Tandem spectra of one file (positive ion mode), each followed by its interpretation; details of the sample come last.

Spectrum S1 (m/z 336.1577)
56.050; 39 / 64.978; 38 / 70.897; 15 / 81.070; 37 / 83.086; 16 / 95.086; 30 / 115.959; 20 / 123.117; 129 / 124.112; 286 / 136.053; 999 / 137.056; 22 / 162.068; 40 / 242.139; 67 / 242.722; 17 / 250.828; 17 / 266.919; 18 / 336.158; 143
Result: Ion formula probably C15H27ClNO5+. Estimated probability 0.50. Eluted at 5.3 min.
Candidates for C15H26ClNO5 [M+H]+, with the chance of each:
- 0.15 CC1(C)CC(OC(=O)CCC(=O)O)CC(C)(C)N1OCCCl (in silico)
- 0.85 something else
Fragment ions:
- 123.117 C9H15+
- 124.112 C8H14N+
- 136.053 C5H11ClNO+
- 242.139 C12H20NO4+ (loss of C3H7ClO)
- 336.158 C15H27ClNO5+ (precursor)

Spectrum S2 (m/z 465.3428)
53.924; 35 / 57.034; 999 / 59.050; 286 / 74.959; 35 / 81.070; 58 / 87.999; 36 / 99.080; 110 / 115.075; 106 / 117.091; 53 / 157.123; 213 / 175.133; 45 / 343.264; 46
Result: Ion C24H49O8+, likely [M+H]+ of C24H48O8; structure open. Class: Organooxygen compounds. Estimated probability 0.87. Eluted at 5.6 min.
Candidates, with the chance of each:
- 0.16 C=CCOCC(C)OCC(C)OCC(C)OCC(C)OCC(C)OCC(C)OCC(C)O as [M+H]+ (in silico)
- 0.10 PPG (8), CC(O)COC(C)COC(C)COC(C)COC(C)COC(C)COC(C)COC(C)CO as [M+H-H2O]+
- 0.74 something else
Fragment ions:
- 57.034 C3H5O+
- 59.050 C3H7O+
- 81.070 C6H9+
- 99.080 C6H11O+
- 115.075 C6H11O2+
- 117.091 C6H13O2+
- 157.123 C9H17O2+
- 175.133 C9H19O3+

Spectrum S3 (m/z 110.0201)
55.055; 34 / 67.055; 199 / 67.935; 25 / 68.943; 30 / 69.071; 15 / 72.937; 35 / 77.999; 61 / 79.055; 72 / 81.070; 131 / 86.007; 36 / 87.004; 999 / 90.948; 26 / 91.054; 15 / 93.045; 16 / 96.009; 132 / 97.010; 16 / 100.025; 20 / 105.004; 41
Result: Unassigned. Eluted at 5.1 min.

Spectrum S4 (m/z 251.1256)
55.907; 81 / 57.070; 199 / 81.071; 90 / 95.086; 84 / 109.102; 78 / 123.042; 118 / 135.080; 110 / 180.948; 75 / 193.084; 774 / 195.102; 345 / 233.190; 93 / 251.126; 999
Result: Ion formula probably C12H20NaO4+. Estimated probability 0.85. Eluted at 5.6 min.
Candidates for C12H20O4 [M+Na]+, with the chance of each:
- 0.12 CCC1OC(C)(C)OC2C(C)C(=O)OC12C
- 0.04 ethyl 2-acetyloxyoct-2-enoate, CCCCCC=C(OC(C)=O)C(=O)OCC
- 0.84 something else
Fragment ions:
- 57.070 C4H9+ (loss of C8H11NaO4)
- 81.071 C6H9+ (loss of C6H11NaO4)
- 95.086 C7H11+ (loss of C5H9NaO4)
- 109.102 C8H13+ (loss of C4H7NaO4)
- 123.042 C5H8NaO2+ (loss of C7H12O2)
- 135.080 C9H11O+ (loss of C3H9NaO3)
- 193.084 C9H14NaO3+ (loss of C3H6O)
- 195.102 C11H15O3+ (loss of CH5NaO)
- 251.126 C12H20NaO4+ (precursor)

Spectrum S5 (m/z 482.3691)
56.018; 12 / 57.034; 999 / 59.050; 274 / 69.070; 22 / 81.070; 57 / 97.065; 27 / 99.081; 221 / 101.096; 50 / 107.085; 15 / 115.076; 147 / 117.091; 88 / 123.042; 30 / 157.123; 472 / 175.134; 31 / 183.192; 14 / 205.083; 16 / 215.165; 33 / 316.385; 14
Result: Ion C24H52NO8+, likely [M+NH4]+ of C24H48O8; structure open. Estimated probability 0.88. Eluted at 5.6 min.
Candidates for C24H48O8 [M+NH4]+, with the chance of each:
- 0.22 C=CCOCC(C)OCC(C)OCC(C)OCC(C)OCC(C)OCC(C)OCC(C)O (in silico)
- 0.78 something else
Fragment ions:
- 57.034 C3H5O+
- 59.050 C3H7O+
- 81.070 C6H9+
- 99.081 C6H11O+
- 101.096 C6H13O+
- 115.076 C6H11O2+
- 117.091 C6H13O2+
- 157.123 C9H17O2+

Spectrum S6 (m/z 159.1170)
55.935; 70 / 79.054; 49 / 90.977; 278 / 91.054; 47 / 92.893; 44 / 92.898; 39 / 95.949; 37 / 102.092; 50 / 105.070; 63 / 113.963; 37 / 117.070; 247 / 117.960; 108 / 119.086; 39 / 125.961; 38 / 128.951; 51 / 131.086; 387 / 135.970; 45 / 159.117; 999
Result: Ion formula C12H15+; adduct and structure open. A better scan would help confirm this. Estimated probability 0.94. Eluted at 5.4 min.
Fragment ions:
- 79.054 C6H7+ (loss of C6H8)
- 91.054 C7H7+ (loss of C5H8)
- 105.070 C8H9+ (loss of C4H6)
- 117.070 C9H9+ (loss of C3H6)
- 119.086 C9H11+ (loss of C3H4)
- 131.086 C10H11+ (loss of C2H4)
- 159.117 C12H15+ (precursor)

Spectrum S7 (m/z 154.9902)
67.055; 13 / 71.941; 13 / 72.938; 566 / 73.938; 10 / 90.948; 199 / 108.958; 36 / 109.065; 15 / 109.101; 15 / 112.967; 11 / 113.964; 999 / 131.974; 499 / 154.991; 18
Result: Likely inorganic or metal-containing ion. Estimated probability 0.80. Eluted at 5.5 min.

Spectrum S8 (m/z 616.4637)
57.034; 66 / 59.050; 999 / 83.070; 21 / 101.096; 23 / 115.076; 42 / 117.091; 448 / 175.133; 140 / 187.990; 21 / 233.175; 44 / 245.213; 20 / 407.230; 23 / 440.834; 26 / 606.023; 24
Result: [M+NH4]+ of C30H62O11, probably PPG (10), CC(O)COC(C)COC(C)COC(C)COC(C)COC(C)COC(C)COC(C)COC(C)COC(C)CO. Class: Organooxygen compounds. Estimated probability 0.81. Eluted at 5.2 min.
Candidates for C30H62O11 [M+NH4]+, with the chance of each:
- 0.81 PPG (10), CC(O)COC(C)COC(C)COC(C)COC(C)COC(C)COC(C)COC(C)COC(C)COC(C)CO
- 0.06 CC(O)COC(C)COC(C)COC(C)COC(C)COCC(C)OCC(C)OCC(C)OCC(C)OCC(C)O
- 0.13 something else
Fragment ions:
- 57.034 C3H5O+
- 59.050 C3H7O+
- 115.076 C6H11O2+
- 117.091 C6H13O2+
- 175.133 C9H19O3+
- 233.175 C12H25O4+

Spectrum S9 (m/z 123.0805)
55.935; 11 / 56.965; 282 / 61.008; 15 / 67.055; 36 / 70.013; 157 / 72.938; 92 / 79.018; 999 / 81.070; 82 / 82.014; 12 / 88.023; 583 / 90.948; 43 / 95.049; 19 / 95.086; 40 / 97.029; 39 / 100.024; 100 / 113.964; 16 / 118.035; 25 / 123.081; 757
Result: Ion C8H11O+, likely [M+H]+ of C8H10O; structure open. Eluted at 5.2 min.

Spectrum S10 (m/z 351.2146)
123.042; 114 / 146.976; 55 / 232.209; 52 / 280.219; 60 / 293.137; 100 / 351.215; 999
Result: Ion formula probably C18H32NaO5+. This ion alone may not settle the call. Estimated probability 0.66. Eluted at 5.2 min.
Fragment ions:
- 123.042 C5H8NaO2+
- 293.137 C14H22NaO5+ (loss of C4H10)
- 351.215 C18H32NaO5+ (precursor)

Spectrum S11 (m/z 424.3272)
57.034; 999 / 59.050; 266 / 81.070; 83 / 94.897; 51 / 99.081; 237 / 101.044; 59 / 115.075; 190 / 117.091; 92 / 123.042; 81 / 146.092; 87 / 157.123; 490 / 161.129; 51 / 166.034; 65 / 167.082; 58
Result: [M+NH4]+ of C21H42O7; best candidate, uncertain: C=CCOCC(C)OCC(C)OCC(C)OCC(C)OCC(C)OCC(C)O. Class: Organooxygen compounds. Estimated probability 0.60. Eluted at 5.2 min.
Candidates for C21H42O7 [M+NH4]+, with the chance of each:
- 0.60 C=CCOCC(C)OCC(C)OCC(C)OCC(C)OCC(C)OCC(C)O
- 0.03 C=CCOC(C)COC(C)COC(C)COC(C)COC(C)COC(C)CO (in silico)
- 0.37 something else
Fragment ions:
- 57.034 C3H5O+
- 59.050 C3H7O+
- 81.070 C6H9+
- 99.081 C6H11O+
- 115.075 C6H11O2+
- 117.091 C6H13O2+
- 157.123 C9H17O2+
- 166.034 C4H8NO6+

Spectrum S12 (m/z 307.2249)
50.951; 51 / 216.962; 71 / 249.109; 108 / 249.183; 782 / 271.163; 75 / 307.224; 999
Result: Ion C17H32NaO3+, likely [M+Na]+ of C17H32O3; structure open. Estimated probability 0.71. Eluted at 5.4 min.
Candidates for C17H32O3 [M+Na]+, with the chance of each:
- 0.28 2-tetradecyloxirane-2-carboxylic acid, CCCCCCCCCCCCCCC1(C(=O)O)CO1
- 0.03 4-oxoheptadecanoic acid, CCCCCCCCCCCCCC(=O)CCC(=O)O
- 0.69 something else
Fragment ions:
- 249.183 C14H26NaO2+ (loss of C3H6O)
- 307.224 C17H32NaO3+ (precursor)

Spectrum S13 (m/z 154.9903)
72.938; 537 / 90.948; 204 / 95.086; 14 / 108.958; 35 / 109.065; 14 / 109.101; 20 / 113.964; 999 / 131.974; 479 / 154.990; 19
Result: Likely inorganic or metal-containing ion. Estimated probability 0.80. Eluted at 5.0 min.

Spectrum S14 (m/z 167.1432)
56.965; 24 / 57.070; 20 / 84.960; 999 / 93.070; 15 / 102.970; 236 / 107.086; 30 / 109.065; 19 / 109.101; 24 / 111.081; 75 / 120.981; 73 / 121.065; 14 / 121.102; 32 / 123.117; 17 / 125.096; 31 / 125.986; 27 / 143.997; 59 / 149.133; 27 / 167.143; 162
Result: Ion formula C11H19O+; adduct and structure open. Much of the strong signal is not assigned to this ion. Eluted at 5.2 min.

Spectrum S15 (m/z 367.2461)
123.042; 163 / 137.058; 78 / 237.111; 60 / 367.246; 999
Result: Ion formula probably C19H36NaO5+. Estimated probability 0.55. Eluted at 5.1 min.
Fragment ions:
- 123.042 C5H8NaO2+
- 137.058 C6H10NaO2+
- 237.111 C11H18NaO4+ (loss of C8H18O)
- 367.246 C19H36NaO5+ (precursor)

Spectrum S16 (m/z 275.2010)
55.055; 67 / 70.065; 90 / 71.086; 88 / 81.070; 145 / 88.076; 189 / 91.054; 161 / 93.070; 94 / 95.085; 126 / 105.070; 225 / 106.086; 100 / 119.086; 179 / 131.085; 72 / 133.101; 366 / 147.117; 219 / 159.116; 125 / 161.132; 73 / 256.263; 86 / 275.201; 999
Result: By mass alone: 161.132 C12H17+, 147.117 C11H15+, 133.101 C10H13+, 119.086 C9H11+, 105.070 C8H9+, 95.085 C7H11+, 93.070 C7H9+, 91.054 C7H7+, 81.070 C6H9+, 71.086 C5H11+, 70.065 C4H8N+, 55.055 C4H7+. Eluted at 5.3 min.

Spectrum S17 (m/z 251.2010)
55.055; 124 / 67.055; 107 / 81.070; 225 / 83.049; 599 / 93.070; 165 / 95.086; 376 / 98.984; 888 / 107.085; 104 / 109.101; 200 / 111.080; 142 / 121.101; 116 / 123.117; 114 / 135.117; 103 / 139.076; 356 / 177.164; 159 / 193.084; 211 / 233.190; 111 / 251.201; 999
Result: Ion formula C16H27O2+; adduct and structure open. Estimated probability 1.00. Eluted at 5.2 min.
Fragment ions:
- 55.055 C4H7+ (loss of C12H20O2)
- 67.055 C5H7+ (loss of C11H20O2)
- 81.070 C6H9+ (loss of C10H18O2)
- 83.049 C5H7O+ (loss of C11H20O)
- 93.070 C7H9+ (loss of C9H18O2)
- 95.086 C7H11+ (loss of C9H16O2)
- 107.085 C8H11+ (loss of C8H16O2)
- 109.101 C8H13+ (loss of C8H14O2)
- 111.080 C7H11O+ (loss of C9H16O)
- 121.101 C9H13+ (loss of C7H14O2)
- 123.117 C9H15+ (loss of C7H12O2)
- 135.117 C10H15+ (loss of C6H12O2)
- 139.076 C8H11O2+ (loss of C8H16)
- 177.164 C13H21+ (loss of C3H6O2)
- 233.190 C16H25O+ (loss of H2O)
- 251.201 C16H27O2+ (precursor)

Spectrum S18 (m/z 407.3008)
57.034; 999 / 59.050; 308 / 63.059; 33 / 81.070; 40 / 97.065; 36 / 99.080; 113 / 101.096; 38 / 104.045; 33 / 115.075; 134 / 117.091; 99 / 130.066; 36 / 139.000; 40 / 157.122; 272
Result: [M+H]+ of C21H42O7; best candidate, uncertain: C=CCOCC(C)OCC(C)OCC(C)OCC(C)OCC(C)OCC(C)O. Estimated probability 0.54. Eluted at 5.2 min.
Candidates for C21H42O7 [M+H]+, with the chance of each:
- 0.54 C=CCOCC(C)OCC(C)OCC(C)OCC(C)OCC(C)OCC(C)O
- 0.46 something else
Fragment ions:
- 57.034 C3H5O+
- 59.050 C3H7O+
- 99.080 C6H11O+
- 115.075 C6H11O2+
- 117.091 C6H13O2+
- 157.122 C9H17O2+

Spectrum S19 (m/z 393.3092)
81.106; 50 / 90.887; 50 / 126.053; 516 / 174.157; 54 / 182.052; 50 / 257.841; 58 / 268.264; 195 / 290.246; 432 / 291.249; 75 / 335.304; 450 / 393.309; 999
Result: [M+Na]+ of C21H42N2O3; probably Myristamidopropyl betaine, CCCCCCCCCCCCCC(=O)NCCC[N+](C)(C)CC(=O)[O-] or a near isomer. Class: Carboxylic acids and derivatives. Estimated probability 0.73. Eluted at 5.6 min.
Candidates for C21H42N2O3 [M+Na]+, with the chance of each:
- 0.73 Myristamidopropyl betaine, CCCCCCCCCCCCCC(=O)NCCC[N+](C)(C)CC(=O)[O-]
- 0.27 something else
Fragment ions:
- 126.053 C4H9NNaO2+
- 268.264 C17H34NO+ (loss of C4H8NNaO2)
- 290.246 C17H33NNaO+ (loss of C4H9NO2)
- 335.304 C19H40N2NaO+ (loss of C2H2O2)
- 393.309 C21H42N2NaO3+ (precursor)

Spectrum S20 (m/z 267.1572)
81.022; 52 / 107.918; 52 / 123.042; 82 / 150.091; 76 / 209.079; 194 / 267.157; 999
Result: Ion C13H24NaO4+, likely [M+Na]+ of C13H24O4; structure open. Estimated probability 0.71. Eluted at 5.4 min.
Candidates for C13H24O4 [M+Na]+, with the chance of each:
- 0.30 Brassylic acid, O=C(O)CCCCCCCCCCCC(=O)O
- 0.05 Diethyl azelate, CCOC(=O)CCCCCCCC(=O)OCC
- 0.65 something else
Fragment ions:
- 123.042 C5H8NaO2+ (loss of C8H16O2)
- 209.079 C9H14NaO4+ (loss of C4H10)
- 267.157 C13H24NaO4+ (precursor)

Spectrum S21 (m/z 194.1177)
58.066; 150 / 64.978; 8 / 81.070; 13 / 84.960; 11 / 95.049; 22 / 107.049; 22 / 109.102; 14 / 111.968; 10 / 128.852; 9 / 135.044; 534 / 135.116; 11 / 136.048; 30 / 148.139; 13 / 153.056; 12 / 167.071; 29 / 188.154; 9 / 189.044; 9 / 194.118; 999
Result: [M]+ of C11H16NO2; best candidate, uncertain: (4-carboxyphenyl)methyl-trimethylazanium, C[N+](C)(C)Cc1ccc(C(=O)O)cc1. Estimated probability 0.56. Eluted at 5.4 min.
Candidates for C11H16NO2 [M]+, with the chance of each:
- 0.56 (4-carboxyphenyl)methyl-trimethylazanium, C[N+](C)(C)Cc1ccc(C(=O)O)cc1
- 0.06 (3-carboxyphenyl)methyl-trimethylazanium, C[N+](C)(C)Cc1cccc(C(=O)O)c1
- 0.38 something else
Fragment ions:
- 58.066 C3H8N+ (loss of C8H8O2)
- 95.049 C6H7O+ (loss of C5H9NO)
- 107.049 C7H7O+ (loss of C4H9NO)
- 135.044 C8H7O2+ (loss of C3H9N)
- 194.118 C11H16NO2+ (precursor)

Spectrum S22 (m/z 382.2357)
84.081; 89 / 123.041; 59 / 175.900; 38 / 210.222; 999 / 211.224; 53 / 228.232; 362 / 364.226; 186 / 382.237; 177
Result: Ion formula probably C17H37NO6P+. Estimated probability 0.66. Eluted at 5.2 min.
Fragment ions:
- 84.081 C5H10N+
- 210.222 C14H28N+ (loss of C3H9O6P)
- 228.232 C14H30NO+ (loss of C3H7O5P)
- 364.226 C17H35NO5P+ (loss of H2O)
- 382.237 C17H37NO6P+ (precursor)

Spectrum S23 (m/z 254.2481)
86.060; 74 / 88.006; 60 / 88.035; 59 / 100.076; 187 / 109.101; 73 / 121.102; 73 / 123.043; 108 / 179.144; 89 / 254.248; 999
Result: Ion formula probably C16H32NO+. Estimated probability 0.88. Eluted at 5.2 min.
Fragment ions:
- 86.060 C4H8NO+ (loss of C12H24)
- 100.076 C5H10NO+ (loss of C11H22)
- 109.101 C8H13+ (loss of C8H19NO)
- 121.102 C9H13+ (loss of C7H19NO)
- 254.248 C16H32NO+ (precursor)

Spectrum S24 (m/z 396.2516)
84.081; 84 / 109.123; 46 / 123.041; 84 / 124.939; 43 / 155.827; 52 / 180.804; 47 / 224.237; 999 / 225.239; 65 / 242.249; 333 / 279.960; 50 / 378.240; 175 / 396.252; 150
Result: Ion C18H39NO6P+, likely [M+H]+ of C18H38NO6P; structure open. Estimated probability 0.80. Eluted at 5.4 min.
Fragment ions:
- 84.081 C5H10N+
- 224.237 C15H30N+ (loss of C3H9O6P)
- 242.249 C15H32NO+ (loss of C3H7O5P)
- 378.240 C18H37NO5P+ (loss of H2O)
- 396.252 C18H39NO6P+ (precursor)

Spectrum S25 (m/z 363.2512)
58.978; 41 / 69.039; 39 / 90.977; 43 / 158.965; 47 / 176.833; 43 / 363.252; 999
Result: Ion formula probably C20H36NaO4+. Eluted at 5.4 min.

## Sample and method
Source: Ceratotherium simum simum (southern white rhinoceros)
MS platform: Q Exactive
Preparation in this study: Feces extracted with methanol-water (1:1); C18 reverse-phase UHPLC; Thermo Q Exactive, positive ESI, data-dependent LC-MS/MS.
Run details: material: feces; sex: female; extract: methanol-water (1:1); health: healthy; latitude and longitude as deposited: 32.88 N, 117.23 W; setting: zoo; method: C18 reverse phase, positive ESI, Q Exactive
Title: SD Zoo - Rhino fecal samples 2019
